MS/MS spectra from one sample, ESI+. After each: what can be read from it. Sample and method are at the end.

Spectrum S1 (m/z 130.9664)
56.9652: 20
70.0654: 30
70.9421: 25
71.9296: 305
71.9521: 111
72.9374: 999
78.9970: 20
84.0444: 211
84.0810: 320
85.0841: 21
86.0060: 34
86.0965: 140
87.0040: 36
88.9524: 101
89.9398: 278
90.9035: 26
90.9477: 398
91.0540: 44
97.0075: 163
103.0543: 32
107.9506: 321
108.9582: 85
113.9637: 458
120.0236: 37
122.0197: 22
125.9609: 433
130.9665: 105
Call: Reads as inorganic or metal-containing ion. Observed at 124 s.

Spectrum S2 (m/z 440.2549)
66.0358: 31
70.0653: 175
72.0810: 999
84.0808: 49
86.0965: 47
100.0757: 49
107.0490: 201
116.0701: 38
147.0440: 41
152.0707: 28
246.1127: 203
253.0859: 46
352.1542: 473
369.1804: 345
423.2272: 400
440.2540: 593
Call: Formula candidates: C25H34N3O4+ (score 0.71, explains 97%). If C25H34N3O4+: fragment formulas: 423.2272 C25H31N2O4+, 369.1804 C21H25N2O4+, 352.1542 C21H22NO4+, 253.0859 C16H13O3+, 246.1127 C14H16NO3+, 147.0440 C9H7O2+, 107.0490 C7H7O+, 100.0757 C5H10NO+, 86.0965 C5H12N+, 84.0808 C5H10N+, 72.0810 C4H10N+, 70.0653 C4H8N+. Observed at 125 s.

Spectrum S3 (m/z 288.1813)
55.0547: 123 <C4H7+>
60.0812: 183 <C3H10N+>
67.0544: 26 <C5H7+>
70.0654: 117 <C4H8N+>
72.0811: 39 <C4H10N+>
83.0492: 26 <C5H7O+>
84.0808: 151 <C5H10N+>
86.0416: 24
86.0965: 266 <C5H12N+>
88.0394: 25 <C3H6NO2+>
100.0756: 153 <C5H10NO+ loss of C9H16O4>
101.0598: 193 <C5H9O2+ loss of C9H17NO3>
109.1012: 131 <C8H13+ loss of C6H13NO5>
112.0757: 592 <C6H10NO+ loss of C8H16O4>
129.1024: 37
135.0804: 44 <C9H11O+ loss of C5H15NO4>
140.0703: 381 <C7H10NO2+ loss of C7H16O3>
153.0910: 30 <C9H13O2+ loss of C5H13NO3>
156.0808: 154 <C11H10N+ loss of C3H16O5>
168.0802: 55
170.1174: 107 <C9H16NO2+ loss of C5H10O3>
175.1197: 59
183.0922: 131
188.1275: 33 <C9H18NO3+ loss of C5H8O2>
206.0022: 30
206.1543: 217 <C13H20NO+ loss of CH6O4>
229.0974: 295
234.1488: 155 <C14H20NO2+ loss of 3 H2O>
252.1587: 190 <C14H22NO3+ loss of 2 H2O>
288.1797: 999 <C14H26NO5+ precursor>
Call: C14H26NO5+; most likely C14H25NO5 as [M+H]+. No structure assigned. This scan alone may not settle the call. Observed at 125 s.

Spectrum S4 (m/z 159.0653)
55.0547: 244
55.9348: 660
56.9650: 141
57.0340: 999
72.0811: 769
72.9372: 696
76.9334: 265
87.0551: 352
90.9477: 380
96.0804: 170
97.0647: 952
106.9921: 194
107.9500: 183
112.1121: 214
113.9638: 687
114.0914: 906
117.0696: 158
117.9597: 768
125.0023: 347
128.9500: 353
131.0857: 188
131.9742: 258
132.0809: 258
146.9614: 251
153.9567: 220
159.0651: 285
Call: Best ion formula, uncertain: C7H11O4+. This scan alone may not settle the call. Observed at 125 s.

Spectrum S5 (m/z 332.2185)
70.0655: 102 <C4H8N+>
72.0811: 348 <C4H10N+>
74.0603: 233 <C3H8NO+>
84.0443: 107 <C4H6NO+>
84.0810: 214 <C5H10N+>
86.0964: 542 <C5H12N+>
101.0709: 274 <C4H9N2O+>
103.1370: 52
110.0710: 93 <C5H8N3+>
116.0697: 78 <C5H10NO2+>
154.0864: 105 <C8H12NO2+ loss of C7H18N2O3>
173.1285: 999 <C8H17N2O2+ loss of C7H13NO3>
187.1439: 657 <C9H19N2O2+ loss of C6H11NO3>
201.1229: 215 <C9H17N2O3+ loss of C6H13NO2>
215.1399: 65 <C10H19N2O3+ loss of C5H11NO2>
Call: C15H30N3O5+; most likely C15H29N3O5 as [M+H]+. No structure assigned. Observed at 125 s.
Chance of each structure for C15H29N3O5 [M+H]+: 0.20 Thr-Val-Leu, CC(C)CC(NC(=O)C(NC(=O)C(N)C(C)O)C(C)C)C(=O)O; 0.14 Thr-Val-Ile, CCC(C)C(NC(=O)C(NC(=O)C(N)C(C)O)C(C)C)C(=O)O; 0.66 something else

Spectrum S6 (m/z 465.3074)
70.0655: 36
72.0809: 47 <C4H10N+>
86.0966: 34
100.0756: 999 <C5H10NO+>
130.0860: 459 <C6H12NO2+>
136.8715: 30
171.1494: 272 <C9H19N2O+>
201.1599: 154 <C10H21N2O2+>
349.2150: 31
381.1629: 27
398.6900: 33
400.7306: 34
465.3079: 826 <C24H41N4O5+ precursor>
Call: C24H41N4O5+; most likely C24H40N4O5 as [M+H]+. No structure assigned. This scan alone may not settle the call. Observed at 127 s.

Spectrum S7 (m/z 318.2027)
60.0448: 51 <C2H6NO+>
70.0653: 44 <C4H8N+>
72.0810: 148 <C4H10N+>
84.0442: 22
84.0809: 129 <C5H10N+>
86.0964: 396 <C5H12N+>
87.0553: 106 <C3H7N2O+>
110.0714: 31
114.0922: 27
126.0907: 33
128.1064: 26
129.1025: 85 <C6H13N2O+ loss of C8H15NO4>
159.1127: 267 <C7H15N2O2+ loss of C7H13NO3>
173.1283: 999 <C8H17N2O2+ loss of C6H11NO3>
174.1326: 29
184.7964: 21
201.1222: 160
204.2182: 21
232.9112: 22
233.1402: 36
259.1183: 32
277.1288: 310
300.1308: 42
301.1186: 37
302.1225: 196
Call: Tentatively Ser-Val-Leu, CC(C)CC(NC(=O)C(NC(=O)C(N)CO)C(C)C)C(=O)O or a related isomer (C14H27N3O5, [M+H]+). Class: Carboxylic acids and derivatives. Observed at 128 s.
Chance of each structure for C14H27N3O5 [M+H]+: 0.20 Ser-Val-Ile, CCC(C)C(NC(=O)C(NC(=O)C(N)CO)C(C)C)C(=O)O; 0.15 Ser-Val-Leu, CC(C)CC(NC(=O)C(NC(=O)C(N)CO)C(C)C)C(=O)O; 0.07 Ser-Leu-Val, CC(C)CC(NC(=O)C(N)CO)C(=O)NC(C(=O)O)C(C)C; 0.58 something else

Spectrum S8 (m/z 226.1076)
52.9750: 20
69.0702: 32 <C5H9+ loss of C6H7NO4>
70.0653: 26 <C4H8N+ loss of C7H8O4>
73.0652: 30 <C4H9O+ loss of C7H7NO3>
84.0809: 97 <C5H10N+ loss of C6H6O4>
86.0966: 124 <C5H12N+ loss of C6H4O4>
112.0391: 392 <C5H6NO2+ loss of C6H10O2>
180.1019: 25 <C10H14NO2+ loss of CH2O2>
207.1131: 26
226.1072: 999 <C11H16NO4+ precursor>
Call: Best ion formula, uncertain: C11H16NO4+. Observed at 128 s.

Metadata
Sample origin: Mus musculus
Instrument: Q Exactive
This injection: treatment: BBS (control); method: C18 reverse phase, positive mode, Q Exactive; extract: methanol-water (1:1); time: pre sleep deprivation; latitude and longitude as deposited: 42.06 N, 87.67 W; material: stool; strain: C57BL/6N; sleep: sleep deprivation
Title: ONR Primary - Stool
MassIVE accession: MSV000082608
